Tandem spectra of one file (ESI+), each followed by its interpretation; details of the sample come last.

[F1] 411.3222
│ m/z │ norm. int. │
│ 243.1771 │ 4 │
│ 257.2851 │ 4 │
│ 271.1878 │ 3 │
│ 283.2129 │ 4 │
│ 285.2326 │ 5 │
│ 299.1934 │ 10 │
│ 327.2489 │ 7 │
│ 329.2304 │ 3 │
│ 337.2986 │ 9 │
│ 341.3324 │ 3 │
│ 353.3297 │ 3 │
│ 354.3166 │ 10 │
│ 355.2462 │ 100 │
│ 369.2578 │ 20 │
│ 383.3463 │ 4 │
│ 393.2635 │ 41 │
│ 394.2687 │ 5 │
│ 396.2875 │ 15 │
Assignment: Tentative composition C28H43O2+. A better scan would help confirm this. tR 35.4 min.

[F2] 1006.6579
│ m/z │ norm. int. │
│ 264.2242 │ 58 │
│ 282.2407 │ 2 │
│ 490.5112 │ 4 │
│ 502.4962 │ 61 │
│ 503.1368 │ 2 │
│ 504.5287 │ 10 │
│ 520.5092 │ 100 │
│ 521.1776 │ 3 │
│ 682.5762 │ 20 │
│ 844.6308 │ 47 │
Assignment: Tentative composition C52H96NO17+. Much of the strong signal is not assigned to this ion. tR 35.4 min.

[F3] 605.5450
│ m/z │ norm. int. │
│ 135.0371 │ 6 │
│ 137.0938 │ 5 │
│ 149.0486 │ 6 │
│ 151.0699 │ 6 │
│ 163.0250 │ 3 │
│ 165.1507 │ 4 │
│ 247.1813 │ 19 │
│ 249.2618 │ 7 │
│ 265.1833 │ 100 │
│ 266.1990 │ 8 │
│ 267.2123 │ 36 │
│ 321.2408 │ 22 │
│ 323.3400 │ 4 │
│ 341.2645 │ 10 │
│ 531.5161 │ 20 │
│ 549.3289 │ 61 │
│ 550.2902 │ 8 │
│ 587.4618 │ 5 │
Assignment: Ion formula C39H73O4+; adduct and structure open. A better scan would help confirm this. tR 35.4 min.

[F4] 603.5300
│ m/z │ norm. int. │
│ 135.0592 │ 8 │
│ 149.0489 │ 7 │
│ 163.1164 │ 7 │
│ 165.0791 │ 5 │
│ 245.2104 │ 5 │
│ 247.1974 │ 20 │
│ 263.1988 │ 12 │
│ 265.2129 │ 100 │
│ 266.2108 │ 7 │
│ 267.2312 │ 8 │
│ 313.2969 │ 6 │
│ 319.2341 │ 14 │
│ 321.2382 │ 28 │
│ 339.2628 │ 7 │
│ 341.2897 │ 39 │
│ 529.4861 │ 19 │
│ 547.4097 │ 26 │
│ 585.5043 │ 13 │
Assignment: Tentative composition C39H71O4+. Much of the strong signal is not assigned to this ion. tR 35.5 min.

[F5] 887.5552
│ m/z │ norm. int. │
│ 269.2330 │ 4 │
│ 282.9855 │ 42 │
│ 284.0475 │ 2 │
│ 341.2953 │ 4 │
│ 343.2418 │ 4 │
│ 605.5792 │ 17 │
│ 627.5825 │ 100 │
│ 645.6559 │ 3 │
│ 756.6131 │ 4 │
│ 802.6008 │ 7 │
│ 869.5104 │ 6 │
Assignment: Ion formula C45H85NaO13P+; adduct and structure open. A better scan would help confirm this. tR 35.6 min.

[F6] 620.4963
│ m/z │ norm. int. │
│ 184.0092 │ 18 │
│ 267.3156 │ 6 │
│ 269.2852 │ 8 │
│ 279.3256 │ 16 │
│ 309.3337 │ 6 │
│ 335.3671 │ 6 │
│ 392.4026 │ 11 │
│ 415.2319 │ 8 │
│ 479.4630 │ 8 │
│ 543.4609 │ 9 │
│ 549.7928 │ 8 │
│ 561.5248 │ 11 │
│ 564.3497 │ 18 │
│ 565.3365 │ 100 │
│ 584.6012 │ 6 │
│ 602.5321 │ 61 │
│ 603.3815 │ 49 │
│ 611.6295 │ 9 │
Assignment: Ion formula C34H71NO6P+; adduct and structure open. A better scan would help confirm this. tR 35.8 min.

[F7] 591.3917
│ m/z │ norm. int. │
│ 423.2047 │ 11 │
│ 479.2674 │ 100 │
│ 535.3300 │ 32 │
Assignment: Likely formula C38H55O3P ([M+H]+, ion C38H56O3P+). Likely class: Benzene and substituted derivatives. Estimated probability 0.82. tR 35.8 min.
Possible structures for C38H55O3P [M+H]+ (probability): (4-tert-butylphenyl) bis(2,4-ditert-butylphenyl) phosphite, CC(C)(C)c1ccc(OP(Oc2ccc(C(C)(C)C)cc2C(C)(C)C)Oc2ccc(C(C)(C)C)cc2C(C)(C)C)cc1 0.12 | something else 0.88
Annotated peaks: 423.2047: C26H32O3P+ | 479.2674: C30H40O3P+ | 535.3300: C34H48O3P+ (loss of C4H8)

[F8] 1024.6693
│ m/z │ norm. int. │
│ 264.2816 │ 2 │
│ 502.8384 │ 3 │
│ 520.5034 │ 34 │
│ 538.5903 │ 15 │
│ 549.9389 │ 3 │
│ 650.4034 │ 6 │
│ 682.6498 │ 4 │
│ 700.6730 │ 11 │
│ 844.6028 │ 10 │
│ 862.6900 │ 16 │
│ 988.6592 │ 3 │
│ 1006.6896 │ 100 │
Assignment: Likely formula C52H97NO18 ([M+H]+, ion C52H98NO18+). Much of the strong signal is not assigned to this ion. tR 36.0 min.

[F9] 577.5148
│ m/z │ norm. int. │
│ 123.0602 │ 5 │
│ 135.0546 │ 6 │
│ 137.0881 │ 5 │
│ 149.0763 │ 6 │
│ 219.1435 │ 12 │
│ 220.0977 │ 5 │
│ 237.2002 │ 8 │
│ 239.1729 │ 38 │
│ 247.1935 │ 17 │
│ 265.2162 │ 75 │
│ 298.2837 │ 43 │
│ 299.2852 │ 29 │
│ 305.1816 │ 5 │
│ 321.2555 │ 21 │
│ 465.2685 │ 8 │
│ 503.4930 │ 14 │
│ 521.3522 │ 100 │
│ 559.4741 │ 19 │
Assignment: Tentative composition C37H69O4+. A better scan would help confirm this. tR 36.1 min.

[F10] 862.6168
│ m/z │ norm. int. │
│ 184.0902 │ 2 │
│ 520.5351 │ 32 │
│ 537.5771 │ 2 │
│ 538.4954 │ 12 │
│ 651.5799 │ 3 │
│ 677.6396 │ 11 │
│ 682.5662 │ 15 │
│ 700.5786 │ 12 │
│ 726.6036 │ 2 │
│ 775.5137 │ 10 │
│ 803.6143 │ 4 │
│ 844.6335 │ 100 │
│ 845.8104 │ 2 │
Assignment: Tentative composition C46H88NO13+. A better scan would help confirm this. Much of the strong signal is not assigned to this ion. tR 36.1 min.

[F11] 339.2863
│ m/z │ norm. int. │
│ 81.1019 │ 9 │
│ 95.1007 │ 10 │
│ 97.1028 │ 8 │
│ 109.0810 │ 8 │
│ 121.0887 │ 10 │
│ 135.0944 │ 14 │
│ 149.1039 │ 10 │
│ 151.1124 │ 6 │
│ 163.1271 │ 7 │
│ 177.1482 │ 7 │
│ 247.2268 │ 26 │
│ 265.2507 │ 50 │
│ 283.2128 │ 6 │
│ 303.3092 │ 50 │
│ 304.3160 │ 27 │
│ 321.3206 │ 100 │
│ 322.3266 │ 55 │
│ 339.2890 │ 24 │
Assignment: Ion formula C21H39O3+; adduct and structure open. A better scan would help confirm this. Much of the strong signal is not assigned to this ion. tR 36.2 min.

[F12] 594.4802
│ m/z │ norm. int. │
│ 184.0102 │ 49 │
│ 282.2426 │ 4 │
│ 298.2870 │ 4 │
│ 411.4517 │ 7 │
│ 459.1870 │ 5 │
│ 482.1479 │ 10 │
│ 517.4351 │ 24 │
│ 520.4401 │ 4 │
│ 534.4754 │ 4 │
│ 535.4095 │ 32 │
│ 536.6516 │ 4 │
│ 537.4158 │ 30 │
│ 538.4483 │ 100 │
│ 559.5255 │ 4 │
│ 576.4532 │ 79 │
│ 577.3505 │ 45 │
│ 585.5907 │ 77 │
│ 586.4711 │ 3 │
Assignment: Ion formula C32H69NO6P+; adduct and structure open. A better scan would help confirm this. tR 36.3 min.

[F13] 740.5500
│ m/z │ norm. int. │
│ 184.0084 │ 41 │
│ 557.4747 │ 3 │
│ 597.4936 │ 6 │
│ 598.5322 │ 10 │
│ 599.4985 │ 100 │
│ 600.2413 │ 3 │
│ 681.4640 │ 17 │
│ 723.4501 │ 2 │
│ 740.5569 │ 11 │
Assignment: Tentative composition C42H79NO7P+. A better scan would help confirm this. Estimated probability 0.55. tR 36.4 min.
Annotated peaks: 597.4936: C36H70O4P+ | 599.4985: C39H67O4+ | 740.5569: C42H79NO7P+ precursor

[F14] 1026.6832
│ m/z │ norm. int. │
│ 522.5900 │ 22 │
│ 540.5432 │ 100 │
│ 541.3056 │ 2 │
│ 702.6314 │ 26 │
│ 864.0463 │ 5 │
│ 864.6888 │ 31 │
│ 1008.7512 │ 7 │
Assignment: Tentative composition C52H100NO18+. A better scan would help confirm this. Much of the strong signal is not assigned to this ion. tR 37.1 min.

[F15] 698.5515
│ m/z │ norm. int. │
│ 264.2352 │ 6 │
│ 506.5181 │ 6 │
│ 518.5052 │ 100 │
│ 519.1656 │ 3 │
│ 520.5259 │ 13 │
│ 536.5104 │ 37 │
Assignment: Reads as inorganic or metal-containing ion. Estimated probability 0.80. tR 37.4 min.

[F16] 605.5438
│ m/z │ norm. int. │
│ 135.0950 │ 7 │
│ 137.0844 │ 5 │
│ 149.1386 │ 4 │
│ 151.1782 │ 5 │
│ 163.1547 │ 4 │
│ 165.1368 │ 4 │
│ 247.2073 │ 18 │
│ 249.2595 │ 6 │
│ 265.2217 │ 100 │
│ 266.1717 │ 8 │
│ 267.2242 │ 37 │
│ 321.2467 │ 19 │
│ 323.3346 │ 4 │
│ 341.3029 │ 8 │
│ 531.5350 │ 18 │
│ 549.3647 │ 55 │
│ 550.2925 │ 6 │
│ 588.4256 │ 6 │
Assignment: Tentative composition C39H73O4+. A better scan would help confirm this. tR 37.9 min.

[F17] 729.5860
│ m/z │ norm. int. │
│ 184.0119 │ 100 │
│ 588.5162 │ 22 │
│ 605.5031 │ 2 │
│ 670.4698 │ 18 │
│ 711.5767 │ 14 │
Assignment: Tentative composition C41H82N2O6P+. A better scan would help confirm this. Estimated probability 0.72. tR 38.2 min.
Annotated peaks: 711.5767: C41H80N2O5P+ (loss of H2O)

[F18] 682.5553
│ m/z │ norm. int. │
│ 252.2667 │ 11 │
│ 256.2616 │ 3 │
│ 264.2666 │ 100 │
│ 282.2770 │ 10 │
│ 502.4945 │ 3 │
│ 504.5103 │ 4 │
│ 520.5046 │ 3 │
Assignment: Likely the lipid HexCer 34:1;O2 (C40H77NO8, [M+H-H2O]+). Estimated probability 0.81. tR 38.4 min.
Annotated peaks: 252.2667: C17H34N+ | 264.2666: C18H34N+ | 282.2770: C18H36NO+ | 504.5103: C34H66NO+

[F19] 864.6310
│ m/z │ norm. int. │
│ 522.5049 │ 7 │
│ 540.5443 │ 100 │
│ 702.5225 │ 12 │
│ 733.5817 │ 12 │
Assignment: Likely formula C46H89NO13 ([M+H]+, ion C46H90NO13+). A better scan would help confirm this. Estimated probability 0.92. tR 38.5 min.
Annotated peaks: 733.5817: C44H79NO7+•

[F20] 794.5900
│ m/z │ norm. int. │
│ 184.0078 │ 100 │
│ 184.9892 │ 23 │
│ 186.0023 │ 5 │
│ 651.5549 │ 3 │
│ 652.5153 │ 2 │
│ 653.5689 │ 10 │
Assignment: Tentative composition C46H83NO7P+. The selected precursor is its M+2 isotope peak. tR 38.6 min.

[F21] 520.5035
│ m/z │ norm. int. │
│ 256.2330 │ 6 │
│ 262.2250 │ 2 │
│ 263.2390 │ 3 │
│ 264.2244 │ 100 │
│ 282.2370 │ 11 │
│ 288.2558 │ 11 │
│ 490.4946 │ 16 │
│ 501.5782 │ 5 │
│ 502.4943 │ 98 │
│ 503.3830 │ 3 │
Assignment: Tentative composition C34H66NO2+. A better scan would help confirm this. Much of the strong signal is not assigned to this ion. tR 38.9 min.

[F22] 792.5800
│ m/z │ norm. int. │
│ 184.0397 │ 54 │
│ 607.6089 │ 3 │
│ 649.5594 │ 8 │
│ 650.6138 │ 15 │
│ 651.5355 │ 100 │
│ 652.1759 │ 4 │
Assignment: Tentative composition C46H83NO7P+. A better scan would help confirm this. tR 39.1 min.

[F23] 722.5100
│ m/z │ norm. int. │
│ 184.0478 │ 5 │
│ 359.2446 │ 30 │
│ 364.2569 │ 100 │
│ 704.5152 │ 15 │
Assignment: Tentative composition C41H73NO7P+. A better scan would help confirm this. Estimated probability 0.71. tR 39.8 min.
Annotated peaks: 364.2569: C18H39NO4P+

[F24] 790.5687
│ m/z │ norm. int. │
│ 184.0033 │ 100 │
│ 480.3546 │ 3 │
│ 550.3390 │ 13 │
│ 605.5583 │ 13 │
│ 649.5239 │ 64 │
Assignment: Tentative composition C46H81NO7P+. A better scan would help confirm this. tR 39.8 min.

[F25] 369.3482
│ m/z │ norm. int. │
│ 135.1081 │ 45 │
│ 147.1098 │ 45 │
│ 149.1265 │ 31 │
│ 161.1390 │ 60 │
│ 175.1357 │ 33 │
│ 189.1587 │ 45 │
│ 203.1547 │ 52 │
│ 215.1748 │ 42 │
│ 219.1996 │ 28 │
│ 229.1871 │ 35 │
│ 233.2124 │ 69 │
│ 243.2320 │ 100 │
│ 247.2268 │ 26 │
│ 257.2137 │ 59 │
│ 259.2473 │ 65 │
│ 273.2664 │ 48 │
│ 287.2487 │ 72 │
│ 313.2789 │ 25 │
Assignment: Tentative composition C27H45+. A better scan would help confirm this. Much of the strong signal is not assigned to this ion. tR 40.1 min.

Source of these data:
Source: Homo sapiens
Mass spectrometer: LTQ Orbitrap Velos
Preparation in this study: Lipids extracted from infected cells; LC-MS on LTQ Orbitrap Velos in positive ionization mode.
Dose: MOI 5
Time: 72 h post-infection
Material: cells
Strain: 2B4
Method: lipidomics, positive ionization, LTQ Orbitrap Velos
Treatment: mock infection
Study: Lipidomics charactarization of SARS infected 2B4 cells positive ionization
